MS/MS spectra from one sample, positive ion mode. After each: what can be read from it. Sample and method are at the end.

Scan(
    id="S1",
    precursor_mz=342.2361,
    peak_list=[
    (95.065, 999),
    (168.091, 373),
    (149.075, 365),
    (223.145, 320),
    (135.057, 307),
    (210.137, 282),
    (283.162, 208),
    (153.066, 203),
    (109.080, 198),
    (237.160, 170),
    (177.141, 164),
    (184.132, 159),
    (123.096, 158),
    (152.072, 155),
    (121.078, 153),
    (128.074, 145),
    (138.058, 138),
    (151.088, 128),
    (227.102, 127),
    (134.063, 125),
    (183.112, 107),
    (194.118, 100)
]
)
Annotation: No formula scored well. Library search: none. RT 3.8 min.

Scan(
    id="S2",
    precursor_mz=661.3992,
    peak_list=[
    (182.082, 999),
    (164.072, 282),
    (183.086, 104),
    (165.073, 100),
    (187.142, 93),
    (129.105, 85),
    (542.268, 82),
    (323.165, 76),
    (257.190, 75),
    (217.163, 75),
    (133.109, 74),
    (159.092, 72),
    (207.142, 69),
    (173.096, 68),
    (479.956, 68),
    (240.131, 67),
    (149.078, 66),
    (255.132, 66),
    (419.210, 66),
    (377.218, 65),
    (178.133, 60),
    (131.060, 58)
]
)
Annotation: By mass alone: 159.092 C10H11N2+, 131.060 C8H7N2+. No formula scored well. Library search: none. RT 5.0 min.

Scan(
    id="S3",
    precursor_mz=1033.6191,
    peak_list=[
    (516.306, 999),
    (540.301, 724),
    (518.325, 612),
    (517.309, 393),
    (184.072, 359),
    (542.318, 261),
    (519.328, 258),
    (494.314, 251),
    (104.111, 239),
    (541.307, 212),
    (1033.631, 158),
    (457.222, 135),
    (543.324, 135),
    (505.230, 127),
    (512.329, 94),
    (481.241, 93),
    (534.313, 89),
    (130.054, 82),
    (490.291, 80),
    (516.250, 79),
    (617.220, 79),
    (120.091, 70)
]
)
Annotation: Tentative composition C50H96N2NaO14P2+. Another ion of the same compound would help confirm this. Estimated probability 0.66. RT 6.1 min.

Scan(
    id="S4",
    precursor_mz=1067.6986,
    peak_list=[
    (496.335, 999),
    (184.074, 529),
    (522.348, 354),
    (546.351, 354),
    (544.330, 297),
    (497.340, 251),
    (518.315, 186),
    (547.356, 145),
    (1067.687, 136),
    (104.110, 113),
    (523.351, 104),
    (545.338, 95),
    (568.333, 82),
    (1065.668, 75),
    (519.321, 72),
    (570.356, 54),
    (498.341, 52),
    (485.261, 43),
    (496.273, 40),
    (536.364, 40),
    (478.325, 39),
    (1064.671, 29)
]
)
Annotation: Tentatively the lipid LPC 19:2 (C27H52NO7P, [2M+H]+). Another ion of the same compound would help confirm this. Estimated probability 0.81. RT 6.7 min.

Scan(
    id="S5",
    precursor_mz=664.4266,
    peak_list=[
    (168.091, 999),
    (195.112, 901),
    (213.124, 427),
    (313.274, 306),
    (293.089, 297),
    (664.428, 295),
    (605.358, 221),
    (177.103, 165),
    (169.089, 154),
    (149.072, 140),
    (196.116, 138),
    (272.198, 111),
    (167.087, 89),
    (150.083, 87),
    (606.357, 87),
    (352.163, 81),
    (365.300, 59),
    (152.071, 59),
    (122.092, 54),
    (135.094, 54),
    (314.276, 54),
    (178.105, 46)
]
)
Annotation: Neutral losses: C3H9N to 605.358. By mass alone: 152.071 C8H10NO2+. No formula scored well. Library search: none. RT 6.7 min.

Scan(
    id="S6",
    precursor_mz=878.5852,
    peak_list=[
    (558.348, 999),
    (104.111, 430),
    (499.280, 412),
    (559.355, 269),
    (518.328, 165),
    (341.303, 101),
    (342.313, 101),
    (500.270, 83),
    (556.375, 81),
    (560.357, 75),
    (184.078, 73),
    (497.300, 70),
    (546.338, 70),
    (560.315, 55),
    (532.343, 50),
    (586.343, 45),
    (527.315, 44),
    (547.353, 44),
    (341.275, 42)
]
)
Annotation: Tentative composition C47H86NNaO10P+. Another ion of the same compound would help confirm this. RT 7.1 min.

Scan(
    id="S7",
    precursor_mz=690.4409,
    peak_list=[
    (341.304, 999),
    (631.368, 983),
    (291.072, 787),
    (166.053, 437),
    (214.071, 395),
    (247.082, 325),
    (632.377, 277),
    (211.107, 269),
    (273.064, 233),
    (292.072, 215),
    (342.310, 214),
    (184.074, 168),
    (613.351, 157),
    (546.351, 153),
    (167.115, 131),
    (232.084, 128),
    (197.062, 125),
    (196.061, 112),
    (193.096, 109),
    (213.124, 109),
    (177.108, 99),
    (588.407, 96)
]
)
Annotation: No formula scored well. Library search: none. RT 7.1 min.

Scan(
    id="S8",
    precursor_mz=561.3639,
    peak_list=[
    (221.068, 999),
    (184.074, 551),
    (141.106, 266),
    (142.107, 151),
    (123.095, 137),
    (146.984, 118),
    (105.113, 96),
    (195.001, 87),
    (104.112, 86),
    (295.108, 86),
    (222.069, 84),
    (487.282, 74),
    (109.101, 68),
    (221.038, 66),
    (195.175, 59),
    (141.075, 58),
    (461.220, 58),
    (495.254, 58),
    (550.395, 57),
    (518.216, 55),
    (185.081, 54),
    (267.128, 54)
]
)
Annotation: Fragment formulas: 221.068 C7H14N2O4P+, 184.074 C5H15NO4P+, 146.984 C4H4O4P+. Tentatively the lipid LPC 20:4 (C28H50NO7P, [M+NH4]+). Estimated probability 0.66. RT 7.4 min.

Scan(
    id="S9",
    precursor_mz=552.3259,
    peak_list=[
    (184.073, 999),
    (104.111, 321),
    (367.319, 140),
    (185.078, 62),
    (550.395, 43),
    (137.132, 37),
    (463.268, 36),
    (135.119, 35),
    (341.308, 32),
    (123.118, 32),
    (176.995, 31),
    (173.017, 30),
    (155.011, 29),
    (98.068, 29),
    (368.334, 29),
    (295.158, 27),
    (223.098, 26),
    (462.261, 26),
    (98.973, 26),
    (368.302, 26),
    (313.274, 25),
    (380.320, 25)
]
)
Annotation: Fragment formulas: 367.319 C23H43O3+, 184.073 C5H15NO4P+. Tentative composition C26H51NO9P+. Estimated probability 0.78. RT 7.7 min.

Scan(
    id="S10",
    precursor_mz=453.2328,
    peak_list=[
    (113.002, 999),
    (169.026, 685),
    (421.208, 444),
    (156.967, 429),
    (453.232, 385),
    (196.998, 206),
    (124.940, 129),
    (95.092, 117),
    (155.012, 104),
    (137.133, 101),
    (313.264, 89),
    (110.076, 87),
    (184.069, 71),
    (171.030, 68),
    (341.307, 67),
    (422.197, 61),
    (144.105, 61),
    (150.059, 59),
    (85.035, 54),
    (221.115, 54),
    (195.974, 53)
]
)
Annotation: Neutral losses: CH4O to 421.208. By mass alone: 137.133 C10H17+. No formula scored well. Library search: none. RT 8.0 min.

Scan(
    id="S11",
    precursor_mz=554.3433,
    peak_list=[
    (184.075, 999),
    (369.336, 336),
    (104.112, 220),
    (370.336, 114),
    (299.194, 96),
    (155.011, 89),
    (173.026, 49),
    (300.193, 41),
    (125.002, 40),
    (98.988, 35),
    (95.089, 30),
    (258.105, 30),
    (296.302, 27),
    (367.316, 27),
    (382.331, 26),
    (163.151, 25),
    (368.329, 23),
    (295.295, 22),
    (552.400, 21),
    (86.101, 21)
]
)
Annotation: Fragment formulas: 369.336 C23H45O3+, 300.193 C12H31NO5P+, 184.075 C12H10NO+, 155.011 C3H8O5P+. Probably LPS 20:0, C26H52NO9P, as [M+H]+. Estimated probability 0.77. RT 8.2 min.

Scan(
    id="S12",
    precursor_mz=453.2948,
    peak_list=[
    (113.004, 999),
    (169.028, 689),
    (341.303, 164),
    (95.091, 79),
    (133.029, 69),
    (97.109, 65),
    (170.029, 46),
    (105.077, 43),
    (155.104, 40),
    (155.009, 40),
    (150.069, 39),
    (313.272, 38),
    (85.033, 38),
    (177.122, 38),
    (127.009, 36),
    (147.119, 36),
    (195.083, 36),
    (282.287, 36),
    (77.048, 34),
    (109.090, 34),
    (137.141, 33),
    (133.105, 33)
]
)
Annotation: Tentative composition C22H46O7P+. Another ion of the same compound would help confirm this. Much of the strong signal is not assigned to this ion. RT 8.2 min.

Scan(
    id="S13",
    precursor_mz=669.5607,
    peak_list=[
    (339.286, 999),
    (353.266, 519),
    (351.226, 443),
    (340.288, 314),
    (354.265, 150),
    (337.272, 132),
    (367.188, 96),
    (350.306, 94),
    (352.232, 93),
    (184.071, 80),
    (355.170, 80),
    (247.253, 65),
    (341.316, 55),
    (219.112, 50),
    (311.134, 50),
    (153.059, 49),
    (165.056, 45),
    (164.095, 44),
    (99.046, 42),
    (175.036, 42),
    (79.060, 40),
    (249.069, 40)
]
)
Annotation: Tentative composition C38H78NaO7+. Another ion of the same compound would help confirm this. Estimated probability 0.84. RT 8.7 min.

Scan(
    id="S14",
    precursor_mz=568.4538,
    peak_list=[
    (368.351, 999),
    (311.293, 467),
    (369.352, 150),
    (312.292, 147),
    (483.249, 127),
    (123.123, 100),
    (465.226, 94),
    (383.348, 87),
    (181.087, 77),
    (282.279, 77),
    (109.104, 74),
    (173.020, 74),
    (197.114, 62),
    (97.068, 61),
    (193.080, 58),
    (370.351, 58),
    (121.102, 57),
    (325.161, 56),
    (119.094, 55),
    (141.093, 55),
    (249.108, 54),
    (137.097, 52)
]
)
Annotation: Assigned ions: 368.351 C23H46NO2+, 311.293 C20H39O2+, 282.279 C18H36NO+, 137.097 C9H13O+, 121.102 C9H13+. Tentative composition C33H62NO6+. Estimated probability 0.60. RT 9.1 min.

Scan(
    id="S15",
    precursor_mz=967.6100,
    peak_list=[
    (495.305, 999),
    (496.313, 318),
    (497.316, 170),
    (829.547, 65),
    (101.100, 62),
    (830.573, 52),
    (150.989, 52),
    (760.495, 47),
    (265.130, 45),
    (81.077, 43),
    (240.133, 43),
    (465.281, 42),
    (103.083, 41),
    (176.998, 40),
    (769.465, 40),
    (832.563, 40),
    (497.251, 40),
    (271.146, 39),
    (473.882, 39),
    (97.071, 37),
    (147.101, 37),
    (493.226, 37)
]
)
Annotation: Likely formula C29H45O3P ([2M+Na]+, ion C58H90NaO6P2+). Class: Benzene and substituted derivatives. Another ion of the same compound would help confirm this. Estimated probability 0.79. RT 9.6 min.

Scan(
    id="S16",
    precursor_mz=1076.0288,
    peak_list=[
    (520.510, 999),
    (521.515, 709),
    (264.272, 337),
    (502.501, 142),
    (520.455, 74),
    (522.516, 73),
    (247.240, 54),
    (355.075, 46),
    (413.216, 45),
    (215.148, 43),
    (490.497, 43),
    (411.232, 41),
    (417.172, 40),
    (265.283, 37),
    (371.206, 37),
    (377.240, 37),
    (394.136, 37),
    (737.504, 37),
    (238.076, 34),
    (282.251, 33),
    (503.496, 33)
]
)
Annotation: Main product ions: 502.501 C34H64NO+, 490.497 C33H64NO+. Composition C68H135N2O6+; not identified further. Much of the strong signal is not assigned to this ion. RT 12.0 min.

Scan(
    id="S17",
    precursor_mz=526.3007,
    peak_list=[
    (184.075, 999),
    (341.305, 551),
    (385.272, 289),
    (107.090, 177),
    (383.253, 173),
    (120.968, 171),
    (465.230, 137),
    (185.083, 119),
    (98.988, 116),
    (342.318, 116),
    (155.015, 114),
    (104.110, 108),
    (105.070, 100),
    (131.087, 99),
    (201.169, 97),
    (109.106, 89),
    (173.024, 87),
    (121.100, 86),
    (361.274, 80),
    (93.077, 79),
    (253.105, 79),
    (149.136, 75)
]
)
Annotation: By mass alone: 121.100 C9H13+, 105.070 C8H9+. No formula scored well. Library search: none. RT 13.2 min.

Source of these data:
Sample origin: Mus musculus
Mass spectrometer: maXis 4G
Preparation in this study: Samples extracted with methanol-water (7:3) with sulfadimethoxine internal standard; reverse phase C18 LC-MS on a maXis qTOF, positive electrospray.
Treatment: taurocholic acid gavage
Extract: methanol-water (7:3)
Material: colon
Title: Bile acids gavage experiment
